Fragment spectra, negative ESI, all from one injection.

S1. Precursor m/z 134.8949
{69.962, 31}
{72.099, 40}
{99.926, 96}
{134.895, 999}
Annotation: Reads as inorganic or metal-containing ion. This scan alone may not settle the call. tR 19.9 min. CE 77.

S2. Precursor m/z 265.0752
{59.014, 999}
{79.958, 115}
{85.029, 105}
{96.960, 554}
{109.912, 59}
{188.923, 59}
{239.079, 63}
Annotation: Tentative composition C10H17O6S-. This scan alone may not settle the call. tR 19.9 min. CE 77.
Annotated peaks: 59.014 C2H3O2-; 85.029 C4H5O2-; 96.960 HO4S-

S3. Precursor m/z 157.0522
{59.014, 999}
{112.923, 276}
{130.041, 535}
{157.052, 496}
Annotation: The ion is C8H5N4-. This scan alone may not settle the call. The spectrum may be mixed. tR 19.9 min. CE 77.

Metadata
Organism or sample type: Escherichia coli
Acquired on: Thermo Orbitrap Exploris 240
Dose: 4x MIC
Strain: clinical isolate
Material: bacterial cell pellet
Time: 0 h
Title: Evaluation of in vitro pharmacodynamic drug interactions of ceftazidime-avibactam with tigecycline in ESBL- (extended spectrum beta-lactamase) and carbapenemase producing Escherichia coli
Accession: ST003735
